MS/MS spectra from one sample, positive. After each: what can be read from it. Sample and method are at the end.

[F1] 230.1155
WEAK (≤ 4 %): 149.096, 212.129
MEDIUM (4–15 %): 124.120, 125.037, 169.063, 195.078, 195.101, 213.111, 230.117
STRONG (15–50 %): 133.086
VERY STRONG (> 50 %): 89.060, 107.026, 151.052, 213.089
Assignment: [M+NH4]+ of C8H17ClO4, probably 2-[2-[2-(2-chloroethoxy)ethoxy]ethoxy]ethanol, OCCOCCOCCOCCCl. Likely class: Organooxygen compounds. (p = 0.72). It comes off at 3.4 min.
Structure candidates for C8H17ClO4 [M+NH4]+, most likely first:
0.72 2-[2-[2-(2-chloroethoxy)ethoxy]ethoxy]ethanol, OCCOCCOCCOCCCl
0.28 not listed
Peak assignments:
230.117 = C8H21ClNO4+ precursor
213.089 = C8H18ClO4+ loss of NH3
195.078 = C8H16ClO3+ loss of H2O + NH3
169.063 = C6H14ClO3+ from *OCCOCCOCCCl
151.052 = C6H12ClO2+ from *CCOCCOCCCl
133.086 = C6H13O3+ from *CCOCCOCCO
125.037 = C4H10ClO2+ from *OCCOCCCl
107.026 = C4H8ClO+ from *CCOCCCl
89.060 = C4H9O2+ from *CCOCCO

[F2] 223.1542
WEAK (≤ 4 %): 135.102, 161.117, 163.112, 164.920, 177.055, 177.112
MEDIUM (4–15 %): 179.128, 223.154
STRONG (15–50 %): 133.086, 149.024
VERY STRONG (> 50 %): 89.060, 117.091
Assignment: [M+H]+ of C10H22O5; best candidate, uncertain: 3,6,9,12-Tetraoxatetradecan-1-ol, CCOCCOCCOCCOCCO. (p = 0.56). It comes off at 3.5 min.
Structure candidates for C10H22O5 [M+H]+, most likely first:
0.56 3,6,9,12-Tetraoxatetradecan-1-ol, CCOCCOCCOCCOCCO
0.44 not listed
Peak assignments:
223.154 = C10H23O5+ precursor
179.128 = C8H19O4+ loss of C2H4O
133.086 = C6H13O3+ loss of C4H10O2
117.091 = C6H13O2+
89.060 = C4H9O2+

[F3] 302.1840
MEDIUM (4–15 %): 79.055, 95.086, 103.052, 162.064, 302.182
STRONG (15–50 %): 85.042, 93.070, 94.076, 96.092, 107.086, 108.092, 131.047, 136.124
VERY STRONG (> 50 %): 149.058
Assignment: Small ions: 107.086 C8H11+, 95.086 C7H11+, 93.070 C7H9+. It comes off at 3.5 min.

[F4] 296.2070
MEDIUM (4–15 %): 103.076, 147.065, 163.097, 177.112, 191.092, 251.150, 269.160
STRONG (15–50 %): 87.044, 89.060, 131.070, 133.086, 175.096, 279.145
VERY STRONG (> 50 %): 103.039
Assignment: Ion formula probably C13H30NO6+. (p = 0.88). It comes off at 3.5 min.
Peak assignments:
251.150 = C11H23O6+ loss of C2H7N
177.112 = C8H17O4+
163.097 = C7H15O4+
147.065 = C6H11O4+
133.086 = C6H13O3+
131.070 = C6H11O3+
103.076 = C5H11O2+
103.039 = C4H7O3+
89.060 = C4H9O2+
87.044 = C4H7O2+

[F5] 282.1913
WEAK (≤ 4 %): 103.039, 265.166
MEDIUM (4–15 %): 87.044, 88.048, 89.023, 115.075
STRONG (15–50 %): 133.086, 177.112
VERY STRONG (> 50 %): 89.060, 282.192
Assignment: [M+NH4]+ of C12H24O6, probably 18-Crown-6, C1COCCOCCOCCOCCOCCO1. Likely class: Organooxygen compounds. (p = 0.79). It comes off at 3.5 min.
Structure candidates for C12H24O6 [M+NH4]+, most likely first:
0.79 18-Crown-6, C1COCCOCCOCCOCCOCCO1
0.21 not listed
Peak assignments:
282.192 = C12H28NO6+ precursor
177.112 = C8H17O4+
133.086 = C6H13O3+
115.075 = C6H11O2+
89.060 = C4H9O2+
89.023 = C3H5O3+
87.044 = C4H7O2+

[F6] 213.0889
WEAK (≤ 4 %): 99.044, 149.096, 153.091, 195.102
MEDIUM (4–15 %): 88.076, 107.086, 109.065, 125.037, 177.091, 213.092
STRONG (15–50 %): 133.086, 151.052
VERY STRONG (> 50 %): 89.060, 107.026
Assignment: [M+H]+ of C8H17ClO4; best candidate, uncertain: 2-[2-[2-(2-chloroethoxy)ethoxy]ethoxy]ethanol, OCCOCCOCCOCCCl. Likely class: Organooxygen compounds. (p = 0.52). It comes off at 3.5 min.
Structure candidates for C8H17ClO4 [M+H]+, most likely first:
0.52 2-[2-[2-(2-chloroethoxy)ethoxy]ethoxy]ethanol, OCCOCCOCCOCCCl
0.48 not listed
Peak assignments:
151.052 = C6H12ClO2+ loss of C2H6O2
133.086 = C6H13O3+ loss of C2H5ClO
125.037 = C4H10ClO2+ loss of C4H8O2
109.065 = C7H9O+
107.086 = C8H11+
107.026 = C4H8ClO+
89.060 = C4H9O2+

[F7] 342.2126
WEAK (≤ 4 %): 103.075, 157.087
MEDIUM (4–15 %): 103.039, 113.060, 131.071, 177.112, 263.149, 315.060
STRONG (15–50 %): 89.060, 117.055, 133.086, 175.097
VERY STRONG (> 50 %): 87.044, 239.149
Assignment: C14H32NO8+; most likely C14H28O8 as [M+NH4]+. No structure assigned. (p = 0.81). It comes off at 3.6 min.
Structure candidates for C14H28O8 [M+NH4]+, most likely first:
0.05 COC(=O)CCOCCOCCOCCOCCOCCO
0.04 CC(C)(OCCOCCOCCOCCOCCO)C(=O)O (in silico)
0.03 formylmethyl hexaethylene glycol, O=CCOCCOCCOCCOCCOCCOCCO
0.88 not listed
Peak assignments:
263.149 = C12H23O6+ loss of C2H9NO2
239.149 = C10H23O6+
177.112 = C8H17O4+
175.097 = C8H15O4+
133.086 = C6H13O3+
131.071 = C6H11O3+
117.055 = C5H9O3+
113.060 = C6H9O2+
103.039 = C4H7O3+
89.060 = C4H9O2+
87.044 = C4H7O2+

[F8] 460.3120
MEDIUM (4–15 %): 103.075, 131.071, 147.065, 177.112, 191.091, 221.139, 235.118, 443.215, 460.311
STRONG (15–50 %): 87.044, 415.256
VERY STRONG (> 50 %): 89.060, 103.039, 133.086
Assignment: C20H46NO10+; most likely C20H42O10 as [M+NH4]+. No structure assigned. (p = 0.76). It comes off at 3.7 min.
Structure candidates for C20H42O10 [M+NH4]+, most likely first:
0.12 PEG-10EO, CCOCCOCCOCCOCCOCCOCCOCCOCCOCCO
0.88 not listed
Peak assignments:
460.311 = C20H46NO10+ precursor
415.256 = C18H39O10+ loss of C2H7N
235.118 = C10H19O6+
221.139 = C10H21O5+
191.091 = C8H15O5+
177.112 = C8H17O4+
147.065 = C6H11O4+
133.086 = C6H13O3+
131.071 = C6H11O3+
103.075 = C5H11O2+
103.039 = C4H7O3+
89.060 = C4H9O2+
87.044 = C4H7O2+

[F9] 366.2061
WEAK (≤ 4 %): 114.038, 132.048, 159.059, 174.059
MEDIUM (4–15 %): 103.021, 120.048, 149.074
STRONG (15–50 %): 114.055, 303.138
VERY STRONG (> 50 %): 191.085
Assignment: Candidate ion formulas, none certain: C15H32N3O5S+ 0.82. The first would be C15H31N3O5S as [M+H]+. Under C15H32N3O5S+: assigned ions: 303.138 C13H23N2O4S+, 149.074 C5H13N2OS+, 120.048 C4H10NOS+, 114.055 C5H8NO2+, 103.021 C4H7OS+. It comes off at 3.7 min.

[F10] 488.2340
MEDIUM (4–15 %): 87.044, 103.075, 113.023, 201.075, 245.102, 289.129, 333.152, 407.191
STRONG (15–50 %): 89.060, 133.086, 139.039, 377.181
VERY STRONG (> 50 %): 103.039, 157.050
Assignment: Small ions: 157.050 C7H9O4+, 139.039 C7H7O3+, 133.086 C6H13O3+, 113.023 C5H5O3+, 103.075 C5H11O2+, 103.039 C4H7O3+, 89.060 C4H9O2+, 87.044 C4H7O2+. Often a marker: 133.086 (polyethylene glycol unit), 89.060 (polyethylene glycol unit); isomers are possible. It comes off at 3.8 min.

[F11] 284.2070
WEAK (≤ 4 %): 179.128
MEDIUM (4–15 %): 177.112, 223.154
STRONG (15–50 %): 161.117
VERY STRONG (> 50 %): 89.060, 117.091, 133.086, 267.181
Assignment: [M+NH4]+ of C12H26O6; best candidate, uncertain: 3,6,9,12,15-Pentaoxaheptadecan-1-ol, CCOCCOCCOCCOCCOCCO. Likely class: Organooxygen compounds. (p = 0.60). It comes off at 3.8 min.
Structure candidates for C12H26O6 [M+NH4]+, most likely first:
0.60 3,6,9,12,15-Pentaoxaheptadecan-1-ol, CCOCCOCCOCCOCCOCCO
0.40 not listed
Peak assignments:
267.181 = C12H27O6+ loss of NH3
223.154 = C10H23O5+ loss of C2H7NO
133.086 = C6H13O3+
117.091 = C6H13O2+
89.060 = C4H9O2+

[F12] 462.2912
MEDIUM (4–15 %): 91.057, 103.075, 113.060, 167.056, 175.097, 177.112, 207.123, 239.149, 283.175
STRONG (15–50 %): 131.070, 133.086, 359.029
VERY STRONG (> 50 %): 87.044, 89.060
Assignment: [M+NH4]+ of C19H40O11; a weak lead is OCCOCCOCCOCCOCCOCCOCCOCCOCCOCO or something close to it. (p = 0.51). It comes off at 3.9 min.
Peak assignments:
283.175 = C12H27O7+
239.149 = C10H23O6+
207.123 = C9H19O5+
177.112 = C8H17O4+
175.097 = C8H15O4+
167.056 = C5H11O6+
133.086 = C6H13O3+
131.070 = C6H11O3+
113.060 = C6H9O2+
103.075 = C5H11O2+
89.060 = C4H9O2+
87.044 = C4H7O2+

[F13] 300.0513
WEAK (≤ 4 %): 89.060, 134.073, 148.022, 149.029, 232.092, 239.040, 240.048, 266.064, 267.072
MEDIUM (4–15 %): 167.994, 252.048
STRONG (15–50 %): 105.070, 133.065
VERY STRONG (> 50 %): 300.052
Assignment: C16H14NOS2+; most likely C16H13NOS2 as [M+H]+. No structure assigned. (p = 0.87). It comes off at 3.9 min.
Peak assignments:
300.052 = C16H14NOS2+ precursor
266.064 = C16H12NOS+ loss of H2S
252.048 = C15H10NOS+ loss of CH4S
240.048 = C14H10NOS+ loss of C2H4S
167.994 = C7H6NS2+
134.073 = C9H10O+•
133.065 = C9H9O+
105.070 = C8H9+

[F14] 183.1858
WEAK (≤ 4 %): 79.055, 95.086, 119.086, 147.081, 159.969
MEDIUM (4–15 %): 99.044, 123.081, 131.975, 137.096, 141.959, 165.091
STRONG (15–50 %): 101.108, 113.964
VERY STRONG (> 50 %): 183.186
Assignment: C11H23N2+; most likely C11H22N2 as [M+H]+. No structure assigned. It comes off at 3.9 min.

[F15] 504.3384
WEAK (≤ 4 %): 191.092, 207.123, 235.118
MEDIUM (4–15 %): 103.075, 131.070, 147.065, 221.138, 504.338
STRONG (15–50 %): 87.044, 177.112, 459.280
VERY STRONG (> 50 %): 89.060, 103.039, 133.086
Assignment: C22H50NO11+; most likely C22H46O11 as [M+NH4]+. No structure assigned. (p = 0.76). It comes off at 3.9 min.
Structure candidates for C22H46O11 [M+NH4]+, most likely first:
0.30 CCOCCOCCOCCOCCOCCOCCOCCOCCOCCOCCO
0.70 not listed
Peak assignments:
504.338 = C22H50NO11+ precursor
459.280 = C20H43O11+ loss of C2H7N
221.138 = C10H21O5+
177.112 = C8H17O4+
147.065 = C6H11O4+
133.086 = C6H13O3+
131.070 = C6H11O3+
103.075 = C5H11O2+
103.039 = C4H7O3+
89.060 = C4H9O2+
87.044 = C4H7O2+

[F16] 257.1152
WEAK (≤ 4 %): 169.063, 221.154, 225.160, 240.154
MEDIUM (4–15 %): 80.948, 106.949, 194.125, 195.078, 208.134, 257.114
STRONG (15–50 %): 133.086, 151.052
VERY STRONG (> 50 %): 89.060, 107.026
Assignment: [M+H]+ of C10H21ClO5; best candidate, uncertain: 2-[2-[2-[2-(2-chloroethoxy)ethoxy]ethoxy]ethoxy]ethanol, OCCOCCOCCOCCOCCCl. Likely class: Organooxygen compounds. (p = 0.64). It comes off at 3.9 min.
Structure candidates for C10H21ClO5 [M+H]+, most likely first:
0.64 2-[2-[2-[2-(2-chloroethoxy)ethoxy]ethoxy]ethoxy]ethanol, OCCOCCOCCOCCOCCCl
0.36 not listed
Peak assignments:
257.114 = C10H22ClO5+ precursor
195.078 = C8H16ClO3+ loss of C2H6O2
151.052 = C6H12ClO2+
133.086 = C6H13O3+
107.026 = C4H8ClO+
89.060 = C4H9O2+

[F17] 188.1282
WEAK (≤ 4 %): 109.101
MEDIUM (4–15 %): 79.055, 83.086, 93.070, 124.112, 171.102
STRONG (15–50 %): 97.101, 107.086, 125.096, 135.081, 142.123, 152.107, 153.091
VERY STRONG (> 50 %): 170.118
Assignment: [M+H]+ of C9H17NO3; best candidate, uncertain: 9-amino-9-oxononanoic acid, NC(=O)CCCCCCCC(=O)O. Likely class: Fatty Acyls. (p = 0.53). It comes off at 3.9 min.
Structure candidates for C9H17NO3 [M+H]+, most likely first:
0.53 9-amino-9-oxononanoic acid, NC(=O)CCCCCCCC(=O)O
0.07 8-amino-7-oxononanoic acid, CC(N)C(=O)CCCCCC(=O)O
0.05 8-amino-2-methyl-8-oxooctanoic acid, CC(CCCCCC(N)=O)C(=O)O
0.35 not listed
Peak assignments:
171.102 = C9H15O3+ loss of NH3
170.118 = C9H16NO2+ loss of H2O
153.091 = C9H13O2+ loss of H2O + NH3
152.107 = C9H14NO+ loss of 2 H2O
142.123 = C8H16NO+ loss of CH2O2
135.081 = C9H11O+ loss of 2 H2O + NH3
125.096 = C8H13O+ loss of CH5NO2
124.112 = C8H14N+ loss of CH2O2 + H2O
107.086 = C8H11+ loss of CH7NO3
97.101 = C7H13+ loss of C2H5NO3
93.070 = C7H9+ loss of C2H9NO3
83.086 = C6H11+
79.055 = C6H7+

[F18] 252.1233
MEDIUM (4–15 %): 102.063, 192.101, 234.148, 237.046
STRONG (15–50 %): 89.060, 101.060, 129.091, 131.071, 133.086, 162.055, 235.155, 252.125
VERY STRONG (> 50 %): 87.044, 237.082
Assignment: Ion formula probably C13H18NO4+. (p = 0.71). It comes off at 4.0 min.
Peak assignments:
252.125 = C13H18NO4+ precursor
162.055 = C9H8NO2+ loss of C4H10O2
133.086 = C6H13O3+
131.071 = C6H11O3+
129.091 = C7H13O2+
101.060 = C5H9O2+
89.060 = C4H9O2+
87.044 = C4H7O2+

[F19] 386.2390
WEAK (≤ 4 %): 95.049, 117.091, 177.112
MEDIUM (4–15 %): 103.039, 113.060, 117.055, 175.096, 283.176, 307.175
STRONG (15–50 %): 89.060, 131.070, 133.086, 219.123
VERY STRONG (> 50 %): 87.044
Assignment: C16H36NO9+; most likely C16H32O9 as [M+NH4]+. No structure assigned. (p = 0.88). It comes off at 4.0 min.
Structure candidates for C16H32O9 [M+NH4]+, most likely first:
0.13 COC(=O)CCOCCOCCOCCOCCOCCOCCO
0.87 not listed
Peak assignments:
307.175 = C14H27O7+ loss of C2H9NO2
283.176 = C12H27O7+
175.096 = C8H15O4+
133.086 = C6H13O3+
131.070 = C6H11O3+
117.055 = C5H9O3+
113.060 = C6H9O2+
103.039 = C4H7O3+
89.060 = C4H9O2+
87.044 = C4H7O2+

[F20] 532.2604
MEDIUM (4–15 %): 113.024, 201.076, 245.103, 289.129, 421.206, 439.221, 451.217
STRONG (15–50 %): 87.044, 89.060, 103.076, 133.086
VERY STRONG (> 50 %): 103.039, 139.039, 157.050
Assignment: Small ions: 157.050 C7H9O4+, 139.039 C7H7O3+, 133.086 C6H13O3+, 113.024 C5H5O3+, 103.076 C5H11O2+, 103.039 C4H7O3+, 89.060 C4H9O2+, 87.044 C4H7O2+. Often a marker: 133.086 (polyethylene glycol unit), 89.060 (polyethylene glycol unit); isomers are possible. It comes off at 4.0 min.

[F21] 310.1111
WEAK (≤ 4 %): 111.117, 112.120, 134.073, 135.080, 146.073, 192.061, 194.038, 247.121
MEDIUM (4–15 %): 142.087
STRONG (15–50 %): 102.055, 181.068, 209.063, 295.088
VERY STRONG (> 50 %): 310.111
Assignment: C15H20NO4S+; most likely C15H19NO4S as [M+H]+. No structure assigned. (p = 0.83). It comes off at 4.1 min.
Peak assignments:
310.111 = C15H20NO4S+ precursor
295.088 = C14H17NO4S+•
209.063 = C11H13O2S+
181.068 = C10H13OS+
142.087 = C7H12NO2+
135.080 = C9H11O+
111.117 = C8H15+
102.055 = C4H8NO2+

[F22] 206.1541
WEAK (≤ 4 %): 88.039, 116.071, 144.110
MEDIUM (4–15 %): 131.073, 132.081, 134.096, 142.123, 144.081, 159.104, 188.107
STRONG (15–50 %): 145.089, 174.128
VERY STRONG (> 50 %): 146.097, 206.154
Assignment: C13H20NO+; most likely C13H19NO as [M+H]+. No structure assigned. (p = 0.73). It comes off at 4.1 min.
Peak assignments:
206.154 = C13H20NO+ precursor
174.128 = C12H16N+ loss of CH4O
159.104 = C11H13N+•
146.097 = C10H12N+ loss of C3H8O
145.089 = C10H11N+•
144.081 = C10H10N+ loss of C3H10O
142.123 = C8H16NO+ loss of C5H4
134.096 = C9H12N+ loss of C4H8O
132.081 = C9H10N+ loss of C4H10O

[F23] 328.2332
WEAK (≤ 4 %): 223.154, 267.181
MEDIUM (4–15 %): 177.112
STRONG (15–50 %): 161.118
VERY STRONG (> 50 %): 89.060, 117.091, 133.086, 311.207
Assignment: [M+NH4]+ of C14H30O7, probably CCOCCOCCOCCOCCOCCOCCO. Likely class: Organooxygen compounds. (p = 0.73). It comes off at 4.1 min.
Structure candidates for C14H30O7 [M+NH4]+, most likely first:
0.73 CCOCCOCCOCCOCCOCCOCCO
0.27 not listed
Peak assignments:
311.207 = C14H31O7+ loss of NH3
177.112 = C8H17O4+
161.118 = C8H17O3+ from *CCOCCOCCOCC
133.086 = C6H13O3+
117.091 = C6H13O2+ from *CCOCCOCC
89.060 = C4H9O2+

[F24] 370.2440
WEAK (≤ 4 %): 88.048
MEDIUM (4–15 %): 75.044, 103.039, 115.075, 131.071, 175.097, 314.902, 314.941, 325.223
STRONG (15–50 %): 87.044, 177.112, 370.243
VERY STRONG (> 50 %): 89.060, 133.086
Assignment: C16H36NO8+; most likely C16H32O8 as [M+NH4]+. No structure assigned. (p = 0.88). It comes off at 4.2 min.
Structure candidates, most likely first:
0.35 1,4,7,10,13,16,19,22-octaoxacyclotetracosane, C1COCCOCCOCCOCCOCCOCCOCCO1 as [M+NH4]+
0.04 NCCOCCOCCOCCOCCOCCOCCOCCO as [M+H]+
0.61 not listed
Peak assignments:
370.243 = C16H36NO8+ precursor
325.223 = C15H33O7+ loss of CH3NO
177.112 = C8H17O4+
175.097 = C8H15O4+
133.086 = C6H13O3+
131.071 = C6H11O3+
115.075 = C6H11O2+
103.039 = C4H7O3+
89.060 = C4H9O2+
87.044 = C4H7O2+
75.044 = C3H7O2+

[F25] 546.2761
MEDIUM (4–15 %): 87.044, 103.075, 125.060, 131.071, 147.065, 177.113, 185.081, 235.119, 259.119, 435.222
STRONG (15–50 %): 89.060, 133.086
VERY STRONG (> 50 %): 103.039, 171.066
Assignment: Small ions: 171.066 C8H11O4+, 147.065 C6H11O4+, 133.086 C6H13O3+, 131.071 C6H11O3+, 125.060 C7H9O2+, 103.075 C5H11O2+, 103.039 C4H7O3+, 89.060 C4H9O2+, 87.044 C4H7O2+. Often a marker: 133.086 (polyethylene glycol unit), 89.060 (polyethylene glycol unit); isomers are possible. It comes off at 4.2 min.

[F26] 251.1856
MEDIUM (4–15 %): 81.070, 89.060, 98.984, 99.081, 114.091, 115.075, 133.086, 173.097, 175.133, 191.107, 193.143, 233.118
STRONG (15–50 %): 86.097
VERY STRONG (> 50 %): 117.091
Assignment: Small ions: 133.086 C6H13O3+, 117.091 C6H13O2+, 114.091 C6H12NO+, 89.060 C4H9O2+, 86.097 C5H12N+. Often a marker: 86.097 (leucine or isoleucine immonium); isomers are possible. It comes off at 4.3 min.

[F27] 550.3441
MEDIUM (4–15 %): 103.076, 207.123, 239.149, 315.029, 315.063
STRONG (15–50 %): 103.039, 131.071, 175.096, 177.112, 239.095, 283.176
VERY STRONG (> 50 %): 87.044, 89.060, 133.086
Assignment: C23H52NO13+; most likely C23H48O13 as [M+NH4]+. No structure assigned. (p = 0.84). It comes off at 4.3 min.
Peak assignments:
283.176 = C12H27O7+
239.149 = C10H23O6+
239.095 = C15H13NO2+•
207.123 = C9H19O5+
177.112 = C8H17O4+
175.096 = C8H15O4+
133.086 = C6H13O3+
131.071 = C6H11O3+
103.076 = C5H11O2+
103.039 = C4H7O3+
89.060 = C4H9O2+
87.044 = C4H7O2+

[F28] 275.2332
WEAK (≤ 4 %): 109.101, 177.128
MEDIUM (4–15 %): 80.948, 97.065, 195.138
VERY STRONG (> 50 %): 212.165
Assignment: Ion formula probably C14H31N2O3+. (p = 0.51). It comes off at 4.4 min.
Peak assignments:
212.165 = C12H22NO2+ loss of C2H9NO
97.065 = C6H9O+

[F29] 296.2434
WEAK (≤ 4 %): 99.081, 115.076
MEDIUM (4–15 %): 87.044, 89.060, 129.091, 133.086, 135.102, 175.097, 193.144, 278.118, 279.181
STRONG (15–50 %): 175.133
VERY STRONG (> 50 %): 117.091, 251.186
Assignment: [M+NH4]+ of C14H30O5; best candidate, uncertain: CCOCC(C)OCC(C)OCC(C)OCC(C)O. Likely class: Organooxygen compounds. (p = 0.61). It comes off at 4.4 min.
Structure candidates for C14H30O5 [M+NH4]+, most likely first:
0.61 CCOCC(C)OCC(C)OCC(C)OCC(C)O
0.06 2-[2-[2-(2-ethoxypropoxy)propoxy]propoxy]propan-1-ol, CCOC(C)COC(C)COC(C)COC(C)CO
0.33 not listed
Peak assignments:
251.186 = C12H27O5+ loss of C2H7N
193.144 = C9H21O4+
135.102 = C6H15O3+
133.086 = C6H13O3+
129.091 = C7H13O2+
117.091 = C6H13O2+
89.060 = C4H9O2+
87.044 = C4H7O2+

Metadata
Source given for the study: Ocean Environmental Samples
MS platform: Q Exactive
Method: Q Exactive
Data set: 220420 EcoHABMBARI0421 EnvMetabOrbi
